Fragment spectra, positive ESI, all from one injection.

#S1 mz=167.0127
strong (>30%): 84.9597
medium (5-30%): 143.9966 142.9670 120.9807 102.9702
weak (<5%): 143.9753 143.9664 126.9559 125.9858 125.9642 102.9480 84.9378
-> Reads as inorganic or metal-containing ion. Confidence 0.80. RT = 237 s

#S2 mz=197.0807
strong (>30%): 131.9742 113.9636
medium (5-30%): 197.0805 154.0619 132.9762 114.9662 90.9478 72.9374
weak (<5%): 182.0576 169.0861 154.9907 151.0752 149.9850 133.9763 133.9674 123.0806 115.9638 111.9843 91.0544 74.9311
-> Likely formula C10H12O4 ([M+H]+, ion C10H13O4+). Much of the strong signal is not assigned to this ion. RT = 242 s

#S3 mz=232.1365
strong (>30%): 232.1366 [C11H22NO2S+ precursor] 215.1101 [C11H19O2S+ loss of NH3] 186.1310 [C10H20NS+ loss of CH2O2] 128.1433 [C8H18N+] 109.1011 [C8H13+] 87.0264 [C4H7S+] 69.0701 [C5H9+] 67.0545 [C5H7+]
medium (5-30%): 143.0885 [C8H15S+ loss of C3H7NO2] 116.0529 [C5H10NS+] 105.0006 [C3H5O2S+] 101.0418 [C5H9S+] 86.9901 [C3H3OS+] 76.0216 [C2H6NS+] 58.9954 [C2H3S+] 55.0546 [C4H7+]
weak (<5%): 169.1046 167.9509 90.0368 88.0394 [C3H6NO2+] 83.0857 66.9880 55.0183 [C3H3O+]
-> [M+H]+ of C11H21NO2S, probably 2-heptyl-1,3-thiazolidine-4-carboxylic acid, CCCCCCCC1NC(C(=O)O)CS1. Class: Carboxylic acids and derivatives. Confidence 0.71. RT = 235 s.
Structure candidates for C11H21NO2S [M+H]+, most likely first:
2-heptyl-1,3-thiazolidine-4-carboxylic acid, CCCCCCCC1NC(C(=O)O)CS1 (0.71)
2-heptan-3-yl-1,3-thiazolidine-4-carboxylic acid, CCCCC(CC)C1NC(C(=O)O)CS1 (0.03)
not listed (0.26)

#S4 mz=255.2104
strong (>30%): 255.2105 [C19H27+ precursor]
medium (5-30%): 232.9285 173.1324 [C13H17+ loss of C6H10] 159.1169 [C12H15+ loss of C7H12] 147.1165 [C11H15+] 145.1012 [C11H13+]
weak (<5%): 250.9369 228.2337 204.9899 176.9382 161.1320 [C12H17+ loss of C7H10] 137.9601 133.1015 [C10H13+] 109.1014 [C8H13+] 95.0851 [C7H11+] 84.9596 57.0670
-> Tentatively androst-5-en-3beta,17beta-diol, CC12CCC(O)CC1=CCC1C2CCC2(C)C(O)CCC12 or a related isomer (C19H30O2, [M+H-2H2O]+). Class: Steroids and steroid derivatives. Confidence 0.53. RT = 236 s.
Structure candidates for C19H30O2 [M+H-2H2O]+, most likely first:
androst-5-en-3beta,17beta-diol, CC12CCC(O)CC1=CCC1C2CCC2(C)C(O)CCC12 (0.25)
CC12C=CCC1C1C(O)CC3CC(O)CCC3(C)C1CC2 (0.13)
Cetadiol, CC12CCC3C(CC=C4CC(O)CCC43C)C1CC(O)C2 (0.05)
not listed (0.57)

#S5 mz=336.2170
strong (>30%): 336.2169 [C19H30NO4+ precursor]
medium (5-30%): 318.2050 [C19H28NO3+ loss of H2O] 304.1898 [C18H26NO3+ loss of CH4O] 276.1949 [C17H26NO2+ loss of C2H4O2] 260.8785 251.2871 205.1306 142.8118
-> Likely formula C19H29NO4 ([M+H]+, ion C19H30NO4+). Confidence 0.75. RT = 231 s.
Structure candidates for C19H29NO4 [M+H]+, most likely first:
CCCC(=O)C1=C(N2CCCCC2)CC(C)(C)C(C(=O)OC)C1=O (0.11)
not listed (0.89)

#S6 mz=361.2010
strong (>30%): 361.2007 [C21H29O5+ precursor] 163.1117 [C11H15O+]
medium (5-30%): 343.1889 [C21H27O4+ loss of H2O] 307.1679 [C21H23O2+ loss of 3 H2O] 283.1697 [C19H23O2+ loss of C2H6O3] 216.9313 121.0642 [C8H9O+] 119.0844 105.0699 [C8H9+]
weak (<5%): 171.9931
-> Tentatively Cortisone, CC12CCC(=O)C=C1CCC1C2C(=O)CC2(C)C1CCC2(O)C(=O)CO (C21H28O5, [M+H]+). Class: Steroids and steroid derivatives. Confidence 0.66. RT = 233 s.
Structure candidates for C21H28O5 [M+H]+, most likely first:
Cortisone, CC12CCC(=O)C=C1CCC1C2C(=O)CC2(C)C1CCC2(O)C(=O)CO (0.66)
not listed (0.34)

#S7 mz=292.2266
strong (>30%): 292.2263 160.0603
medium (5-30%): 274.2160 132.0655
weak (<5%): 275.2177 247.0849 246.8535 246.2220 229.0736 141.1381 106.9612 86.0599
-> Tentative composition C18H30NO2+. RT = 237 s

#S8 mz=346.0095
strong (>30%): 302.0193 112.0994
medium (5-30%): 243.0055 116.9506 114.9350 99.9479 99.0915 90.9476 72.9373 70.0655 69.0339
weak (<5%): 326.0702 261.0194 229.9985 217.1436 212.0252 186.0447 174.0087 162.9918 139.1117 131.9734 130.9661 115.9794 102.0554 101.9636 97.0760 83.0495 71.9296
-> Mass differences fit CO2 to 302.0193. RT = 246 s

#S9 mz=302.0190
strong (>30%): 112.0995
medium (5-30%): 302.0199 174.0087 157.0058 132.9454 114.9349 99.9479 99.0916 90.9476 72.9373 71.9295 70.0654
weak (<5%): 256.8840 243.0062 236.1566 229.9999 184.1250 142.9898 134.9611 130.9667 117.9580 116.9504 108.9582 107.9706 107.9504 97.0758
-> Unknown. RT = 240 s

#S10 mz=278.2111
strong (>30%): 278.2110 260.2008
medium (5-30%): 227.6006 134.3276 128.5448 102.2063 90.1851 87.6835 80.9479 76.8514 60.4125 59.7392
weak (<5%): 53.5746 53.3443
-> Likely formula C17H27NO2 ([M+H]+, ion C17H28NO2+). RT = 227 s

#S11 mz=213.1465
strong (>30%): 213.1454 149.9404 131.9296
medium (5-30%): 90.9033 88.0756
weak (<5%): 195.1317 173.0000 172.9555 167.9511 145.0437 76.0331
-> Reads as inorganic or metal-containing ion. Confidence 0.80. RT = 242 s

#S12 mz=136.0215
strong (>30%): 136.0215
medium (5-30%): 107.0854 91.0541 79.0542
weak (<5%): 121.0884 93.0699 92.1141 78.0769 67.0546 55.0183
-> Tentative composition C7H6NS+. RT = 247 s

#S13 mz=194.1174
strong (>30%): 194.1174 [C11H16NO2+ precursor] 135.0439 [C8H7O2+ loss of C3H9N]
medium (5-30%): 130.9889 129.9790 111.9684 71.9521 58.0656 [C3H8N+]
weak (<5%): 148.9767 136.0471 112.9784 112.9667 107.0491 [C7H7O+ loss of C4H9NO] 70.9420
-> Likely formula C11H16NO2 ([M]+, ion C11H16NO2+). Confidence 0.81. RT = 231 s.
Structure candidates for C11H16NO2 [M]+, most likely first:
(4-carboxyphenyl)methyl-trimethylazanium, C[N+](C)(C)Cc1ccc(C(=O)O)cc1 (0.48)
(3-carboxyphenyl)methyl-trimethylazanium, C[N+](C)(C)Cc1cccc(C(=O)O)c1 (0.03)
not listed (0.49)

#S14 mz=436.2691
strong (>30%): 436.2691 [C24H38NO6+ precursor] 290.2110 [C18H28NO2+]
medium (5-30%): 291.2150
weak (<5%): 386.9733 272.2003 [C18H26NO+] 262.2189 228.1035 149.8403 127.9862 121.0205 57.0314
-> Likely formula C24H37NO6 ([M+H]+, ion C24H38NO6+). Confidence 0.74. RT = 242 s

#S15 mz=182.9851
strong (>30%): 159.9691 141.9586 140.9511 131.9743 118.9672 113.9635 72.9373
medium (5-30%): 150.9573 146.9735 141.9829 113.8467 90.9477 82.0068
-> Reads as inorganic or metal-containing ion. Confidence 0.80. RT = 229 s

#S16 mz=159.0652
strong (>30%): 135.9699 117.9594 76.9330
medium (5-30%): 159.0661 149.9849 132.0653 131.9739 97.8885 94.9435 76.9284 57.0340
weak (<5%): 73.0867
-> Reads as inorganic or metal-containing ion. Confidence 0.80. RT = 241 s

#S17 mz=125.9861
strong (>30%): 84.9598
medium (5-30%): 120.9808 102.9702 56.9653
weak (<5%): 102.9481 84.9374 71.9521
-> Reads as calcium adduct ion (CaC3H4NO2+). Confidence 0.65. RT = 240 s

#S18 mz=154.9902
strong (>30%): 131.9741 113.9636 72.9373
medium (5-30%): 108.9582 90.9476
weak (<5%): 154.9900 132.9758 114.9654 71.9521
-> Reads as inorganic or metal-containing ion. Confidence 0.80. RT = 247 s

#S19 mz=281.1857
strong (>30%): 281.1852 [C15H25N2O3+ precursor] 69.0450 [C3H5N2+]
medium (5-30%): 237.1964 [C14H25N2O+ loss of CO2] 219.1860 [C14H23N2+ loss of CH2O3]
weak (<5%): 261.1947 236.2928 81.9240
-> Likely formula C15H24N2O3 ([M+H]+, ion C15H25N2O3+). Confidence 0.79. RT = 239 s

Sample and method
Organism or sample type: Homo sapiens
Instrument: Q Exactive
Clinical group: sleep deprivation
Extract: methanol-water (4:1)
Time: Visit2
Method: C18 positive mode Q Exactive
Material: blood plasma
Sampling clock time: 17:20
Data set: ONR Primary - Human-Plasma
Accession: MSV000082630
